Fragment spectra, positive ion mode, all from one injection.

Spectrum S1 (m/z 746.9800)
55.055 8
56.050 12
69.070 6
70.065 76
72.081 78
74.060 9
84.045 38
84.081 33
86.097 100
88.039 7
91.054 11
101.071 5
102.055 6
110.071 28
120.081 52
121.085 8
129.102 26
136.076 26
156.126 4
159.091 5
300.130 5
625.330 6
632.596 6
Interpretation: By mass alone: 136.076 C8H10NO+, 129.102 C6H13N2O+, 120.081 C8H10N+, 110.071 C5H8N3+, 102.055 C4H8NO2+, 91.054 C7H7+, 88.039 C3H6NO2+, 86.097 C5H12N+, 84.081 C5H10N+, 84.045 C4H6NO+, 74.060 C3H8NO+, 72.081 C4H10N+, 70.065 C4H8N+, 69.070 C5H9+, 56.050 C3H6N+, 55.055 C4H7+. Commonly read as 136.076 (tyrosine immonium), 120.081 (phenylalanine immonium), 110.071 (histidine immonium), though other structures fit. No confident formula. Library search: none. RT = 303 s

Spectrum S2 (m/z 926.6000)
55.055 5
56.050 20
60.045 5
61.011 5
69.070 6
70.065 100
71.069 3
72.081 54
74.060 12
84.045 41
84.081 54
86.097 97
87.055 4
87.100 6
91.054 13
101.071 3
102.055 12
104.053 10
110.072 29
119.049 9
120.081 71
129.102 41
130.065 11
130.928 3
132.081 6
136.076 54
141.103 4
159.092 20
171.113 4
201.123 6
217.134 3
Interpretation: By mass alone: 159.092 C10H11N2+, 136.076 C8H10NO+, 132.081 C9H10N+, 130.065 C9H8N+, 129.102 C6H13N2O+, 120.081 C8H10N+, 110.072 C5H8N3+, 102.055 C4H8NO2+, 91.054 C7H7+, 86.097 C5H12N+, 84.081 C5H10N+, 84.045 C4H6NO+, 74.060 C3H8NO+, 72.081 C4H10N+, 70.065 C4H8N+, 69.070 C5H9+, 60.045 C2H6NO+, 56.050 C3H6N+, 55.055 C4H7+. Commonly read as 159.092 (tryptophan immonium), 136.076 (tyrosine immonium), 120.081 (phenylalanine immonium), though other structures fit. No confident formula. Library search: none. RT = 315 s

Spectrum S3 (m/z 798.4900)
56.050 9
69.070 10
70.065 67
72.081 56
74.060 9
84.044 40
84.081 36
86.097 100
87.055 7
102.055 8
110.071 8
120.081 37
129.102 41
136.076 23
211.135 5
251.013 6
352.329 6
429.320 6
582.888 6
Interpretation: By mass alone: 136.076 C8H10NO+, 129.102 C6H13N2O+, 120.081 C8H10N+, 110.071 C5H8N3+, 102.055 C4H8NO2+, 87.055 C3H7N2O+, 86.097 C5H12N+, 84.081 C5H10N+, 84.044 C4H6NO+, 74.060 C3H8NO+, 72.081 C4H10N+, 70.065 C4H8N+, 69.070 C5H9+, 56.050 C3H6N+. Commonly read as 136.076 (tyrosine immonium), 120.081 (phenylalanine immonium), 86.097 (leucine or isoleucine immonium), though other structures fit. No confident formula. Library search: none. RT = 321 s

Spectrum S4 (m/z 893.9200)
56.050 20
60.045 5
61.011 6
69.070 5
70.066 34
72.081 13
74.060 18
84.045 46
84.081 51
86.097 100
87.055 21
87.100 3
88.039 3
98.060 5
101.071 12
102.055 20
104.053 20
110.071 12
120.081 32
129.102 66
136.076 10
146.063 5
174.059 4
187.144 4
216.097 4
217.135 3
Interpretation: By mass alone: 136.076 C8H10NO+, 129.102 C6H13N2O+, 120.081 C8H10N+, 110.071 C5H8N3+, 102.055 C4H8NO2+, 101.071 C4H9N2O+, 98.060 C5H8NO+, 87.055 C3H7N2O+, 86.097 C5H12N+, 84.081 C5H10N+, 84.045 C4H6NO+, 74.060 C3H8NO+, 72.081 C4H10N+, 70.066 C4H8N+, 69.070 C5H9+, 56.050 C3H6N+. Commonly read as 120.081 (phenylalanine immonium), 86.097 (leucine or isoleucine immonium), 84.081 (lysine or pipecolate immonium), though other structures fit. No confident formula. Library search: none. RT = 343 s

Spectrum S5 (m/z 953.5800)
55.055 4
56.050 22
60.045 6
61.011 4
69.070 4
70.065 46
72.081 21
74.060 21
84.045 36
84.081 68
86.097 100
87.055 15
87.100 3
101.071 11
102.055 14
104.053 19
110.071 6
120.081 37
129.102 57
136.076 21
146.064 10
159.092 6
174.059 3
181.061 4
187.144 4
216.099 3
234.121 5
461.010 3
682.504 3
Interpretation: By mass alone: 159.092 C10H11N2+, 136.076 C8H10NO+, 129.102 C6H13N2O+, 120.081 C8H10N+, 110.071 C5H8N3+, 102.055 C4H8NO2+, 101.071 C4H9N2O+, 87.055 C3H7N2O+, 86.097 C5H12N+, 84.081 C5H10N+, 84.045 C4H6NO+, 74.060 C3H8NO+, 72.081 C4H10N+, 70.065 C4H8N+, 60.045 C2H6NO+, 56.050 C3H6N+. Commonly read as 136.076 (tyrosine immonium), 120.081 (phenylalanine immonium), 86.097 (leucine or isoleucine immonium), though other structures fit. No confident formula. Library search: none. RT = 348 s

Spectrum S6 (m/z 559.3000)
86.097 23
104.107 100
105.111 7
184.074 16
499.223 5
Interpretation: By mass alone: 104.107 C5H14NO+, 86.097 C5H12N+. Commonly read as 104.107 (choline), though other structures fit. No confident formula. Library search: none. RT = 365 s

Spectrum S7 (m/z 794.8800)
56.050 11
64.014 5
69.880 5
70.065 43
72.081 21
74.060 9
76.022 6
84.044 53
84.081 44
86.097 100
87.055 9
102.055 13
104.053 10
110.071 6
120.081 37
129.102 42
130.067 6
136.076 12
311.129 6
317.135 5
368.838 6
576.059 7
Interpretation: By mass alone: 136.076 C8H10NO+, 129.102 C6H13N2O+, 120.081 C8H10N+, 110.071 C5H8N3+, 102.055 C4H8NO2+, 87.055 C3H7N2O+, 86.097 C5H12N+, 84.081 C5H10N+, 84.044 C4H6NO+, 74.060 C3H8NO+, 72.081 C4H10N+, 70.065 C4H8N+, 56.050 C3H6N+. Commonly read as 120.081 (phenylalanine immonium), 86.097 (leucine or isoleucine immonium), 84.081 (lysine or pipecolate immonium), though other structures fit. No confident formula. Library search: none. RT = 385 s

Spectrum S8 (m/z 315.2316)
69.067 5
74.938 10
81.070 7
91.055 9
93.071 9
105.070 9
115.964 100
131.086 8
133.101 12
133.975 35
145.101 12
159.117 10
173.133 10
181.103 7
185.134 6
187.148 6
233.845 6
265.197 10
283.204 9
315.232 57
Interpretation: Ion formula C21H31O2+; adduct and structure open. This scan alone may not settle the call. Some main peaks are unassigned, so the spectrum may be mixed. RT = 413 s

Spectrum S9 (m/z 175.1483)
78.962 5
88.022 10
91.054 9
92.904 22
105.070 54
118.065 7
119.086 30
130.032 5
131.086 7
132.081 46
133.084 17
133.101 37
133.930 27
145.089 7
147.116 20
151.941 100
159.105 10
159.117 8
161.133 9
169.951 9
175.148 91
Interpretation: Ion formula C13H19+; adduct and structure open. RT = 457 s

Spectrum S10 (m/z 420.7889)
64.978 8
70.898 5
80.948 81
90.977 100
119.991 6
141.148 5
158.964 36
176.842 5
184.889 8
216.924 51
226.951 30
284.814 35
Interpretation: Reads as inorganic or metal-containing ion. (p = 0.80). RT = 707 s

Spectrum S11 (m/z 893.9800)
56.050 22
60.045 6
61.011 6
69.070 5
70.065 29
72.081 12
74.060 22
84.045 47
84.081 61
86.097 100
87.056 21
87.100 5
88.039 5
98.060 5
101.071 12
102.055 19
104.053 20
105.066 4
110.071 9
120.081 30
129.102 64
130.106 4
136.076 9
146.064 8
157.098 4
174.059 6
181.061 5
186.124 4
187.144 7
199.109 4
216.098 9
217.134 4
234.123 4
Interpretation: By mass alone: 136.076 C8H10NO+, 129.102 C6H13N2O+, 120.081 C8H10N+, 110.071 C5H8N3+, 102.055 C4H8NO2+, 101.071 C4H9N2O+, 98.060 C5H8NO+, 87.056 C3H7N2O+, 86.097 C5H12N+, 84.081 C5H10N+, 84.045 C4H6NO+, 74.060 C3H8NO+, 72.081 C4H10N+, 70.065 C4H8N+, 69.070 C5H9+, 60.045 C2H6NO+, 56.050 C3H6N+. Commonly read as 120.081 (phenylalanine immonium), 86.097 (leucine or isoleucine immonium), 84.081 (lysine or pipecolate immonium), though other structures fit. No confident formula. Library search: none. RT = 720 s

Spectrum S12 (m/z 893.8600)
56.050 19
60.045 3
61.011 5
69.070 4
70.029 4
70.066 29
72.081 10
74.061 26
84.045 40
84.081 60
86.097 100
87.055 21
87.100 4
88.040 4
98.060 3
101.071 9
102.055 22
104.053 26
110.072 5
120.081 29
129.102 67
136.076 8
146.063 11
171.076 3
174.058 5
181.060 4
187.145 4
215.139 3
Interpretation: By mass alone: 136.076 C8H10NO+, 129.102 C6H13N2O+, 120.081 C8H10N+, 110.072 C5H8N3+, 102.055 C4H8NO2+, 101.071 C4H9N2O+, 87.055 C3H7N2O+, 86.097 C5H12N+, 84.081 C5H10N+, 84.045 C4H6NO+, 74.061 C3H8NO+, 72.081 C4H10N+, 70.066 C4H8N+, 56.050 C3H6N+. Commonly read as 120.081 (phenylalanine immonium), 86.097 (leucine or isoleucine immonium), 84.081 (lysine or pipecolate immonium), though other structures fit. No confident formula. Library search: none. RT = 723 s

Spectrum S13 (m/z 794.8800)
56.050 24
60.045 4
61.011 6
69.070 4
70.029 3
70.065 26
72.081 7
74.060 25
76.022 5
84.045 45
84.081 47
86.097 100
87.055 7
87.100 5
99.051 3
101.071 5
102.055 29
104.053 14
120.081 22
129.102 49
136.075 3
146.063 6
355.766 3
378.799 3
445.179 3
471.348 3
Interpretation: By mass alone: 129.102 C6H13N2O+, 120.081 C8H10N+, 102.055 C4H8NO2+, 87.055 C3H7N2O+, 86.097 C5H12N+, 84.081 C5H10N+, 84.045 C4H6NO+, 74.060 C3H8NO+, 72.081 C4H10N+, 70.065 C4H8N+, 56.050 C3H6N+. Commonly read as 120.081 (phenylalanine immonium), 86.097 (leucine or isoleucine immonium), 84.081 (lysine or pipecolate immonium), though other structures fit. No confident formula. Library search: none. RT = 723 s

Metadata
Organism: Mus musculus
Mass spectrometer: Q Exactive
Study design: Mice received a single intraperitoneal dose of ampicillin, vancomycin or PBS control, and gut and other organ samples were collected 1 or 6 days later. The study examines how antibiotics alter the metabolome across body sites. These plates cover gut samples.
Material: liver
Extract: methanol-water (1:1)
Method: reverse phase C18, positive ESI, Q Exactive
Data set: ABX 3D Mouse Plates 1-16
Repository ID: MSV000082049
